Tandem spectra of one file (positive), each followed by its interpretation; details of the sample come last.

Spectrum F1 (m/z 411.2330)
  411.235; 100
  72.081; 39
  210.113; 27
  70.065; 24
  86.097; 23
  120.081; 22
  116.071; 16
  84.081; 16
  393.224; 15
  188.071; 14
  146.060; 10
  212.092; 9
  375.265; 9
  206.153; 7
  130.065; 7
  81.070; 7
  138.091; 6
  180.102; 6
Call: Tentative formulas, best first: C17H35N2O9+ (score 0.78, explains 89%). Top candidate: [M+H]+ of C17H34N2O9. If C17H35N2O9+: peaks explained: 393.224 C17H33N2O8+, 212.092 C10H14NO4+, 210.113 C11H16NO3+, 206.153 C13H20NO+, 188.071 C11H10NO2+, 180.102 C10H14NO2+, 146.060 C9H8NO+, 138.091 C8H12NO+, 130.065 C9H8N+, 120.081 C8H10N+, 116.071 C5H10NO2+, 86.097 C5H12N+, 84.081 C5H10N+, 81.070 C6H9+, 72.081 C4H10N+, 70.065 C4H8N+. Precursor loses H2O to 393.224. Retention time: 156 s.

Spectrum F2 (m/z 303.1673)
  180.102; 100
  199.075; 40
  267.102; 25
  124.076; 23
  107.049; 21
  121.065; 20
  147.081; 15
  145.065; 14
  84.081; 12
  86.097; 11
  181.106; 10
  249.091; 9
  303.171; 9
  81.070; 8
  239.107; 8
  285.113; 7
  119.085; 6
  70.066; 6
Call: Small ions: 119.085 C9H11+, 86.097 C5H12N+, 84.081 C5H10N+, 81.070 C6H9+, 70.066 C4H8N+. Retention time: 157 s.

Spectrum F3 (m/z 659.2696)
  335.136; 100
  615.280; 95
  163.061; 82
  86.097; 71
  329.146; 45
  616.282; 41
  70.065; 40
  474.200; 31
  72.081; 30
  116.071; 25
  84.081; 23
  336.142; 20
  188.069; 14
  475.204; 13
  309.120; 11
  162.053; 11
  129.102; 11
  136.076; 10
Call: Precursor loses CO2 to 615.280. Small ions: 116.071 C5H10NO2+, 86.097 C5H12N+, 84.081 C5H10N+, 72.081 C4H10N+, 70.065 C4H8N+. Often a marker: 86.097 (leucine or isoleucine immonium), 84.081 (lysine or pipecolate immonium), 70.065 (proline immonium); isomers are possible. Retention time: 157 s.

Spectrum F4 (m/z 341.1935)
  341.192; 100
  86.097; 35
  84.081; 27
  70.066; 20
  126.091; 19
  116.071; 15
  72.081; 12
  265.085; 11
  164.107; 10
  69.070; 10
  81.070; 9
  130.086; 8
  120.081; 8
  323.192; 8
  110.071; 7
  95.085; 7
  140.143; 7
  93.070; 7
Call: Tentative formulas, best first: C14H25N6O4+ (score 0.09, explains 91%). Small ions: 140.143 C9H18N+, 120.081 C8H10N+, 116.071 C5H10NO2+, 110.071 C5H8N3+, 95.085 C7H11+, 93.070 C7H9+, 86.097 C5H12N+, 84.081 C5H10N+, 81.070 C6H9+, 72.081 C4H10N+, 70.066 C4H8N+, 69.070 C5H9+. Often a marker: 120.081 (phenylalanine immonium), 110.071 (histidine immonium), 86.097 (leucine or isoleucine immonium); isomers are possible. Retention time: 158 s.

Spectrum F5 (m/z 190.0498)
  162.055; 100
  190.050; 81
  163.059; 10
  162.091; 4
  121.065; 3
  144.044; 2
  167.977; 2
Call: Likely Kynurenic acid, O=C(O)c1cc(=O)c2ccccc2[nH]1 (C10H7NO3, [M+H]+). Likely class: Quinolines and derivatives. Retention time: 158 s.
Structure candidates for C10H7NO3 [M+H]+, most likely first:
  0.78 Kynurenic acid, O=C(O)c1cc(=O)c2ccccc2[nH]1
  0.05 8-hydroxy-2-quinolinecarboxylic acid, O=C(O)c1ccc2cccc(O)c2n1
  0.17 none of these
Peak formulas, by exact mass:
  m/z 162.055 C9H8NO2+ loss of CO
  m/z 190.050 C10H8NO3+ precursor

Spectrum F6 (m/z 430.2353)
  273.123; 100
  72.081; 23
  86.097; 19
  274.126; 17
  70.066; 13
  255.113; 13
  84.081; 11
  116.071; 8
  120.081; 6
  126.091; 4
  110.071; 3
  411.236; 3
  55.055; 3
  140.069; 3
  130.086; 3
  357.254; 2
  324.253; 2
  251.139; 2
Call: Small ions: 120.081 C8H10N+, 116.071 C5H10NO2+, 86.097 C5H12N+, 84.081 C5H10N+, 72.081 C4H10N+, 70.066 C4H8N+. Often a marker: 86.097 (leucine or isoleucine immonium); isomers are possible. Retention time: 159 s.

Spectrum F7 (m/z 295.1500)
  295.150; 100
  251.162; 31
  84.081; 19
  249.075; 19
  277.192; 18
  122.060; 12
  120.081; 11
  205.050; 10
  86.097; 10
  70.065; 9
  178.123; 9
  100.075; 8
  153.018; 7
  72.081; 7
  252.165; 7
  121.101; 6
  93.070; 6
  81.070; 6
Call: Precursor loses CO2 to 251.162. Small ions: 93.070 C7H9+, 86.097 C5H12N+, 84.081 C5H10N+, 81.070 C6H9+, 72.081 C4H10N+, 70.065 C4H8N+. Often a marker: 86.097 (leucine or isoleucine immonium), 84.081 (lysine or pipecolate immonium), 70.065 (proline immonium); isomers are possible. Retention time: 159 s.

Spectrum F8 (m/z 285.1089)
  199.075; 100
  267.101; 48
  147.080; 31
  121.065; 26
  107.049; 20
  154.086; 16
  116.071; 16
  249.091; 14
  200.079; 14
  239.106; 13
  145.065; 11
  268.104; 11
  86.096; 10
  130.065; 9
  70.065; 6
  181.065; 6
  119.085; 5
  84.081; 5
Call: Small ions: 119.085 C9H11+, 116.071 C5H10NO2+, 86.096 C5H12N+, 84.081 C5H10N+, 70.065 C4H8N+. Retention time: 159 s.

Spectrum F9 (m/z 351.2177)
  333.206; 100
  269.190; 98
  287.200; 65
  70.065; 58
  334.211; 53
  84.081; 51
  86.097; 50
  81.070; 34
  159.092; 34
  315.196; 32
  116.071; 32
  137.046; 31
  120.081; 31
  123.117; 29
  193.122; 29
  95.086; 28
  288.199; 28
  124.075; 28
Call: Tentative formulas, best first: C21H27N4O+ (score 0.73, explains 77%). Top candidate: [M+H]+ of C21H26N4O. If C21H27N4O+: fragment formulas: 333.206 C21H25N4+, 269.190 C19H25O+, 159.092 C10H11N2+, 137.046 C5H5N4O+, 124.075 C7H10NO+, 123.117 C9H15+, 120.081 C8H10N+, 95.086 C7H11+, 86.097 C5H12N+, 84.081 C5H10N+, 81.070 C6H9+, 70.065 C4H8N+. Retention time: 160 s.

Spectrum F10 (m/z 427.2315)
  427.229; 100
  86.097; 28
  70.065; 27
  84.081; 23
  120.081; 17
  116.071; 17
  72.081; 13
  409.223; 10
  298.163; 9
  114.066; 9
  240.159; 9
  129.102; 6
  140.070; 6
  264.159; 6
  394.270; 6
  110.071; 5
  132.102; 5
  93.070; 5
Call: Precursor loses H2O to 409.223. Small ions: 120.081 C8H10N+, 116.071 C5H10NO2+, 110.071 C5H8N3+, 93.070 C7H9+, 86.097 C5H12N+, 84.081 C5H10N+, 72.081 C4H10N+, 70.065 C4H8N+. Often a marker: 120.081 (phenylalanine immonium), 110.071 (histidine immonium), 86.097 (leucine or isoleucine immonium); isomers are possible. Retention time: 160 s.

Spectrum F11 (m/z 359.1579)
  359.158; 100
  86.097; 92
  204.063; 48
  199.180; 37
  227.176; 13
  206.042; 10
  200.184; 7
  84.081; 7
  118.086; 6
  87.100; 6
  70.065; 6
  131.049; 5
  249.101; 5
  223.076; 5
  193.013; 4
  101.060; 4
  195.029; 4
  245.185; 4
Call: Ion C17H24N2NaO5+, likely [M+Na]+ of C17H24N2O5; structure open. This scan alone may not settle the call. Retention time: 160 s.
Peak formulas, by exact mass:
  m/z 70.065 C4H8N+
  m/z 84.081 C5H10N+
  m/z 86.097 C5H12N+
  m/z 101.060 C5H9O2+
  m/z 118.086 C5H12NO2+
  m/z 131.049 C9H7O+
  m/z 193.013 C9H5O5+
  m/z 195.029 C9H7O5+
  m/z 204.063 C9H11NNaO3+
  m/z 206.042 C8H9NNaO4+
  m/z 223.076 C15H11O2+
  m/z 359.158 C17H24N2NaO5+ precursor

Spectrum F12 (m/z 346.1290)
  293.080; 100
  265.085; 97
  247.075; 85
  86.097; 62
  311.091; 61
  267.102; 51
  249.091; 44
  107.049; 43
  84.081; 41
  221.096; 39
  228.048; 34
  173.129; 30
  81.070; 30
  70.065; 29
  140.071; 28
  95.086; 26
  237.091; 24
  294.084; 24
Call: Tentative formulas, best first: C18H20NO6+ (score 0.71, explains 84%). If C18H20NO6+: fragment formulas: 311.091 C18H15O5+, 293.080 C18H13O4+, 267.102 C17H15O3+, 265.085 C17H13O3+, 249.091 C17H13O2+, 247.075 C17H11O2+, 237.091 C16H13O2+, 221.096 C16H13O+, 140.071 C7H10NO2+, 107.049 C7H7O+, 95.086 C7H11+, 86.097 C5H12N+, 84.081 C5H10N+, 81.070 C6H9+, 70.065 C4H8N+. Precursor loses H2O + NH3 to 311.091. Retention time: 161 s.

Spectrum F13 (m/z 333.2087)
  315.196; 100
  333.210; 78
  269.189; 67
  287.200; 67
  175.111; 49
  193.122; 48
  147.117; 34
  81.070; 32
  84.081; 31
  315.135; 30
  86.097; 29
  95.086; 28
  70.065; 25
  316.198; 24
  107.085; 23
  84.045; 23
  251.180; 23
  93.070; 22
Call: Small ions: 147.117 C11H15+, 107.085 C8H11+, 95.086 C7H11+, 93.070 C7H9+, 86.097 C5H12N+, 84.081 C5H10N+, 84.045 C4H6NO+, 81.070 C6H9+, 70.065 C4H8N+. Often a marker: 86.097 (leucine or isoleucine immonium), 84.081 (lysine or pipecolate immonium), 84.045 (glutamate or glutamine fragment); isomers are possible. Retention time: 161 s.

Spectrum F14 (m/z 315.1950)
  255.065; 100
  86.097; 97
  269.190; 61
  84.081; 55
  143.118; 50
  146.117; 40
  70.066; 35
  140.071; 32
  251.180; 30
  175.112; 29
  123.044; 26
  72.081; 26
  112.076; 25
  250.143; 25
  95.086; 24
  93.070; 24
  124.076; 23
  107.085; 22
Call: Precursor loses CH2O2 to 269.190, CH2O2 + H2O to 251.180. Small ions: 123.044 C7H7O2+, 112.076 C6H10NO+, 107.085 C8H11+, 95.086 C7H11+, 93.070 C7H9+, 86.097 C5H12N+, 84.081 C5H10N+, 72.081 C4H10N+, 70.066 C4H8N+. Often a marker: 86.097 (leucine or isoleucine immonium), 84.081 (lysine or pipecolate immonium), 70.066 (proline immonium); isomers are possible. Retention time: 162 s.

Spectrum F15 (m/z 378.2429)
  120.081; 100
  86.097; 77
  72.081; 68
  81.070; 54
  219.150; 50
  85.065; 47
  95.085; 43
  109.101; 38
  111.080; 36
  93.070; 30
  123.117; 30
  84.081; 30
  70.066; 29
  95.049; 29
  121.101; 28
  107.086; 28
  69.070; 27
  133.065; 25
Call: Tentative formulas, best first: C25H32NO2+ (score 0.65, explains 90%). If C25H32NO2+: main product ions: 133.065 C9H9O+, 123.117 C9H15+, 120.081 C8H10N+, 111.080 C7H11O+, 109.101 C8H13+, 107.086 C8H11+, 95.085 C7H11+, 95.049 C6H7O+, 93.070 C7H9+, 86.097 C5H12N+, 85.065 C5H9O+, 84.081 C5H10N+, 81.070 C6H9+, 72.081 C4H10N+, 70.066 C4H8N+, 69.070 C5H9+. Retention time: 162 s.

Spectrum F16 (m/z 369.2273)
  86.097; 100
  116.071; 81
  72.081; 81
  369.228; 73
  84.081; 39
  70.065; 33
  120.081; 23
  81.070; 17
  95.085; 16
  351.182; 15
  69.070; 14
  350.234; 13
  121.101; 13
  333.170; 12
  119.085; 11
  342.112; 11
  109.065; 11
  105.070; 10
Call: Tentative formulas, best first: C21H29N4O2+ (score 0.10, explains 85%). Small ions: 120.081 C8H10N+, 119.085 C9H11+, 116.071 C5H10NO2+, 105.070 C8H9+, 95.085 C7H11+, 86.097 C5H12N+, 84.081 C5H10N+, 81.070 C6H9+, 72.081 C4H10N+, 70.065 C4H8N+, 69.070 C5H9+. Often a marker: 120.081 (phenylalanine immonium), 86.097 (leucine or isoleucine immonium), 84.081 (lysine or pipecolate immonium); isomers are possible. Retention time: 162 s.

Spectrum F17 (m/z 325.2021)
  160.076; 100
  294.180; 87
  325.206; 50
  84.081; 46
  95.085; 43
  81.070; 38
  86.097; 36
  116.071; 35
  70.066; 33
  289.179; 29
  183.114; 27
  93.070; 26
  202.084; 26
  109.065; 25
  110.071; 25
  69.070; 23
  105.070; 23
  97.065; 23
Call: Small ions: 116.071 C5H10NO2+, 109.065 C7H9O+, 105.070 C8H9+, 95.085 C7H11+, 93.070 C7H9+, 86.097 C5H12N+, 84.081 C5H10N+, 81.070 C6H9+, 70.066 C4H8N+, 69.070 C5H9+. Often a marker: 86.097 (leucine or isoleucine immonium), 84.081 (lysine or pipecolate immonium), 70.066 (proline immonium); isomers are possible. Retention time: 163 s.

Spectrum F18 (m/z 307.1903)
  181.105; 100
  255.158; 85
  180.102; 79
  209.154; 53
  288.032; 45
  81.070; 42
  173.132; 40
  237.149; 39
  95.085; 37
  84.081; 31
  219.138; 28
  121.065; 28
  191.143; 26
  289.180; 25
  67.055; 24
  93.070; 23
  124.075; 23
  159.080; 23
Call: Precursor loses H2O to 289.180. Small ions: 173.132 C13H17+, 95.085 C7H11+, 93.070 C7H9+, 84.081 C5H10N+, 81.070 C6H9+, 67.055 C5H7+. Often a marker: 84.081 (lysine or pipecolate immonium); isomers are possible. Retention time: 164 s.

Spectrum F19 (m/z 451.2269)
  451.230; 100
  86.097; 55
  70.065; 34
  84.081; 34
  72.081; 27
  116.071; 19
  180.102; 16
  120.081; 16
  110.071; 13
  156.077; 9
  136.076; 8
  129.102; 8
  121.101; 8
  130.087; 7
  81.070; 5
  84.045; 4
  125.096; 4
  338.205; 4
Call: Small ions: 130.087 C6H12NO2+, 120.081 C8H10N+, 116.071 C5H10NO2+, 86.097 C5H12N+, 84.081 C5H10N+, 84.045 C4H6NO+, 81.070 C6H9+, 72.081 C4H10N+, 70.065 C4H8N+. Often a marker: 120.081 (phenylalanine immonium), 86.097 (leucine or isoleucine immonium), 84.081 (lysine or pipecolate immonium); isomers are possible. Retention time: 164 s.

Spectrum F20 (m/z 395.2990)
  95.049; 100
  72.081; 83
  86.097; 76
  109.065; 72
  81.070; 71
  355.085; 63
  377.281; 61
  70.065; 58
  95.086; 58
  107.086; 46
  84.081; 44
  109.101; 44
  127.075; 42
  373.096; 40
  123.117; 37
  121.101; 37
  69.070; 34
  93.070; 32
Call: Small ions: 123.117 C9H15+, 109.101 C8H13+, 107.086 C8H11+, 95.086 C7H11+, 93.070 C7H9+, 86.097 C5H12N+, 84.081 C5H10N+, 81.070 C6H9+, 72.081 C4H10N+, 70.065 C4H8N+, 69.070 C5H9+. Often a marker: 86.097 (leucine or isoleucine immonium), 84.081 (lysine or pipecolate immonium), 70.065 (proline immonium); isomers are possible. Retention time: 164 s.

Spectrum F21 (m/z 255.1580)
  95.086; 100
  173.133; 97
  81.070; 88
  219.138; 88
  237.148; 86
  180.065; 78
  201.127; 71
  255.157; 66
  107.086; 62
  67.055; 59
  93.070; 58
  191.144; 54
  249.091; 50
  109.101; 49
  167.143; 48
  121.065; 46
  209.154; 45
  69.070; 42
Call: Precursor loses H2O to 237.148, 2 H2O to 219.138, 3 H2O to 201.127, C6H10O4 to 109.101. Small ions: 121.065 C8H9O+, 109.101 C8H13+, 107.086 C8H11+, 95.086 C7H11+, 93.070 C7H9+, 81.070 C6H9+, 69.070 C5H9+, 67.055 C5H7+. Retention time: 165 s.

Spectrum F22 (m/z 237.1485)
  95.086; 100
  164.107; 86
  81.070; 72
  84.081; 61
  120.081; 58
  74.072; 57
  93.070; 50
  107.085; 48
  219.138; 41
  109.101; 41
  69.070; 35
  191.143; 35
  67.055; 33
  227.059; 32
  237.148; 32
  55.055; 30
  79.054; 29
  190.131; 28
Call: Precursor loses H2O to 219.138, CH2O2 to 191.143. Small ions: 109.101 C8H13+, 107.085 C8H11+, 95.086 C7H11+, 93.070 C7H9+, 84.081 C5H10N+, 81.070 C6H9+, 79.054 C6H7+, 74.072 C2H8N3+, 69.070 C5H9+, 67.055 C5H7+, 55.055 C4H7+. Often a marker: 84.081 (lysine or pipecolate immonium); isomers are possible. Retention time: 165 s.

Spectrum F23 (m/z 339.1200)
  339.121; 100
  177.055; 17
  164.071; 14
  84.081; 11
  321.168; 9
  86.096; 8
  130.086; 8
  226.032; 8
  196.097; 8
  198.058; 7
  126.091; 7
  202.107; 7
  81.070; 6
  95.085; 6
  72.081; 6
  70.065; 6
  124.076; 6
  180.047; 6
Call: Small ions: 95.085 C7H11+, 86.096 C5H12N+, 84.081 C5H10N+, 81.070 C6H9+, 72.081 C4H10N+, 70.065 C4H8N+. Often a marker: 86.096 (leucine or isoleucine immonium), 84.081 (lysine or pipecolate immonium), 70.065 (proline immonium); isomers are possible. Retention time: 166 s.

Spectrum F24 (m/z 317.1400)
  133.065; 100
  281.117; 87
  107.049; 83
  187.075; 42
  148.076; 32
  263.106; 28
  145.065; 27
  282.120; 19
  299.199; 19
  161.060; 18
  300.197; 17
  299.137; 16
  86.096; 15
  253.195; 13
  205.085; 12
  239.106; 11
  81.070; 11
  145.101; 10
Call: Small ions: 145.101 C11H13+, 86.096 C5H12N+, 81.070 C6H9+. Retention time: 166 s.

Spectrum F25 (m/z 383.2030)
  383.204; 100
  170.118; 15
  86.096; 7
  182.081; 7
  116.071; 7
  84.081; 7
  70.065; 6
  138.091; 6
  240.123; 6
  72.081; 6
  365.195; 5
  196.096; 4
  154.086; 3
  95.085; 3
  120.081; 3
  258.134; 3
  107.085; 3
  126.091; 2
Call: Tentative formulas, best first: C15H31N2O9+ (score 0.45, explains 95%). Small ions: 120.081 C8H10N+, 116.071 C5H10NO2+, 107.085 C8H11+, 95.085 C7H11+, 86.096 C5H12N+, 84.081 C5H10N+, 72.081 C4H10N+, 70.065 C4H8N+. Often a marker: 120.081 (phenylalanine immonium), 86.096 (leucine or isoleucine immonium), 84.081 (lysine or pipecolate immonium); isomers are possible. Retention time: 166 s.

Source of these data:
Sample origin: Mus musculus
Mass spectrometer: Q Exactive
Study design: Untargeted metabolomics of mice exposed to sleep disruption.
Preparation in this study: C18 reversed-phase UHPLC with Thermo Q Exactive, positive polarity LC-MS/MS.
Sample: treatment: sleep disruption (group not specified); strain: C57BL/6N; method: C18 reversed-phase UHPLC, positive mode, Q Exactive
Study: ONR MouseStudy
Keywords: Sleep disruption
